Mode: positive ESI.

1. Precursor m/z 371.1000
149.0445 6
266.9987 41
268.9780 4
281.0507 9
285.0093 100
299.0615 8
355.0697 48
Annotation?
Reads as siloxane background ion. A better scan would help confirm this. Observed at 13.6 min.

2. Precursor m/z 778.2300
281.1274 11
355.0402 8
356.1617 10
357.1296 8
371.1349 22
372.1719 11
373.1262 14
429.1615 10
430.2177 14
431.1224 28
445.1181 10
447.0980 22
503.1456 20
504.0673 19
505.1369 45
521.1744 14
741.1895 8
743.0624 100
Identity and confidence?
Reads as siloxane background ion. A better scan would help confirm this. Observed at 13.7 min.

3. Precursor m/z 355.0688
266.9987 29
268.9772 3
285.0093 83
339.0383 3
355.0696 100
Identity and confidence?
Reads as siloxane background ion. Observed at 13.7 min.

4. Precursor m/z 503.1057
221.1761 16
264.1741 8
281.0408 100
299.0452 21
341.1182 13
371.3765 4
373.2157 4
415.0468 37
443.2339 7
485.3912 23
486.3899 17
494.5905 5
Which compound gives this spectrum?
Reads as siloxane background ion. A better scan would help confirm this. Observed at 13.8 min.

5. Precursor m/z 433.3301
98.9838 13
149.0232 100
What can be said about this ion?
C27H45O4+; most likely C27H44O4 as [M+H]+. No structure assigned. Likely class: Benzene and substituted derivatives. Observed at 13.8 min.
Peak assignments: m/z 149.0232 C8H5O3+
Possible structures for C27H44O4 [M+H]+ (probability): 2-O-decyl 1-O-nonyl benzene-1,2-dicarboxylate, CCCCCCCCCCOC(=O)c1ccccc1C(=O)OCCCCCCCCC: 0.10; not listed: 0.90

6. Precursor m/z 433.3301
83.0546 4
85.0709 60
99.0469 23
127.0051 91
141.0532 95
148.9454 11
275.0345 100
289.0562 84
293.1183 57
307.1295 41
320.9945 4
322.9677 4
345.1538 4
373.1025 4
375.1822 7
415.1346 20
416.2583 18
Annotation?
Tentative composition C27H45O4+. A better scan would help confirm this. Some main peaks are unassigned, so the spectrum may be mixed. Observed at 13.9 min.

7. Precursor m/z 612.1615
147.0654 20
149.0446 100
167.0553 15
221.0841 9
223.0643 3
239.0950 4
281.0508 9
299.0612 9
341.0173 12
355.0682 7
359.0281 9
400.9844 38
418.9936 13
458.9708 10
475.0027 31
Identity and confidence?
Reads as siloxane background ion. Observed at 13.9 min.

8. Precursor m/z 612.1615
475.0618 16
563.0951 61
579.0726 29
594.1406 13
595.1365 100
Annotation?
Reads as siloxane background ion. A better scan would help confirm this. Observed at 13.9 min.

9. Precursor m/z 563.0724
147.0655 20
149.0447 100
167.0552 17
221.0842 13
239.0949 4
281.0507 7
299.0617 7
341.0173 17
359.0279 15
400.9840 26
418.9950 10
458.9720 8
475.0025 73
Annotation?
Reads as siloxane background ion. Observed at 13.9 min.

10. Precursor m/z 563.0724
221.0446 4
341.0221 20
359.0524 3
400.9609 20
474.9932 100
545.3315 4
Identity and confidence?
Reads as siloxane background ion. A better scan would help confirm this. Observed at 13.9 min.

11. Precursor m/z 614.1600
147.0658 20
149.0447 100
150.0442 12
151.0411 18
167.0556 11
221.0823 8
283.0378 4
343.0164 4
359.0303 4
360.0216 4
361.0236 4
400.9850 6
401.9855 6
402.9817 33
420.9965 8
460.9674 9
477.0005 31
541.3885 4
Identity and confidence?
Reads as siloxane background ion. Observed at 13.9 min.

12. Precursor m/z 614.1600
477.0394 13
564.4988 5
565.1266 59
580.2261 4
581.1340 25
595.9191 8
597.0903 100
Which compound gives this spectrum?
Reads as siloxane background ion. A better scan would help confirm this. Observed at 13.9 min.

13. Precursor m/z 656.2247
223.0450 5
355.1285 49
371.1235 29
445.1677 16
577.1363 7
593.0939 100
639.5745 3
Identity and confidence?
Reads as siloxane background ion. A better scan would help confirm this. Observed at 13.9 min.

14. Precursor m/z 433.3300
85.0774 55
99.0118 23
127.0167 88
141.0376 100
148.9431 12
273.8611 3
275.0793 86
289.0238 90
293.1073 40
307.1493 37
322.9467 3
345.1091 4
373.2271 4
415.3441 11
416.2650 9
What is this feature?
Tentative composition C27H45O4+. A better scan would help confirm this. Some main peaks are unassigned, so the spectrum may be mixed. Observed at 14.0 min.

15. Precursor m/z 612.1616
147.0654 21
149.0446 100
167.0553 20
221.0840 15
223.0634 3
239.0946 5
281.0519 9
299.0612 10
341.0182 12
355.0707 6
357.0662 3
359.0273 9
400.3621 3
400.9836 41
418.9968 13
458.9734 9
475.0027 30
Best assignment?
Reads as siloxane background ion. Observed at 14.0 min.

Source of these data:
Acquired on: LTQ Velos ETD
Run type: blank
Method: LC-MS/MS lipidomics, positive mode
Study: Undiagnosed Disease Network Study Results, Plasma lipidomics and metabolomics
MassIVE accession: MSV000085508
